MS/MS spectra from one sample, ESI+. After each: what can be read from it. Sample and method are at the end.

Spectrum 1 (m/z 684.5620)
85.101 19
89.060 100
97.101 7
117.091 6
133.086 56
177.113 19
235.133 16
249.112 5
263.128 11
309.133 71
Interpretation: Tentatively CCCCCCCCCCCCCCCCCCOCCOCCOCCOCCOCCOCCOCCOCCOCCO or a related isomer (C36H74O10, [M+NH4]+). tR 12.6 min.
Ranked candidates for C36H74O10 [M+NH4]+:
CCCCCCCCCCCCCCCCCCOCCOCCOCCOCCOCCOCCOCCOCCOCCO (0.69)
something else (0.31)

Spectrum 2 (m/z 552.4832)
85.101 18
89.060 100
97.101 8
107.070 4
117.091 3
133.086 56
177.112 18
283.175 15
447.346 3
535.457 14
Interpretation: Tentatively CCCCCCCCCCCCCCCCCCOCCOCCOCCOCCOCCOCCO or a related isomer (C30H62O7, [M+NH4]+). Class: Organooxygen compounds. tR 12.6 min.
Ranked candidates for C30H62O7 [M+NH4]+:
CCCCCCCCCCCCCCCCCCOCCOCCOCCOCCOCCOCCO (0.65)
something else (0.35)

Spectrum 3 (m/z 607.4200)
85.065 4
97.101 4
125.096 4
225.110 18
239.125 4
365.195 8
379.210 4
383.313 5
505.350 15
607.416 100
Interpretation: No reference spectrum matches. Candidate ion formulas, none certain: C33H60NaO8+ (score 0.09, explains 85%). Fragments with one fitting formula: 97.101 C7H13+, 85.065 C5H9O+. tR 12.8 min.

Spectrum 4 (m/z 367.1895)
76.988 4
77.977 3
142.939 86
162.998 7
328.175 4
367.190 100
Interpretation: Ion formula probably C17H36O2PS2+. tR 12.8 min.

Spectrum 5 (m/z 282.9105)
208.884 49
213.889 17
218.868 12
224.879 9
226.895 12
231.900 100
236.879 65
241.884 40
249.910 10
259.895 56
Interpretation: Reads as inorganic or metal-containing ion. tR 13.1 min.

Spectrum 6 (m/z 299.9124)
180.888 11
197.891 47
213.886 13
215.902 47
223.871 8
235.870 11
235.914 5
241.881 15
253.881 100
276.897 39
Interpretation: Reads as inorganic or metal-containing ion. tR 13.2 min.

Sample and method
Organism or sample type: Pseudo-nitzschia delicatissima
MS platform: Q-Exactive
Preparation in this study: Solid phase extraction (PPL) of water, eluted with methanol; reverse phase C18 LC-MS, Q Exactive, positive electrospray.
Extract: unfiltered
Material: culture dissolved organic matter
Dataset: Pseudonitzschia Metabolomes
Tags: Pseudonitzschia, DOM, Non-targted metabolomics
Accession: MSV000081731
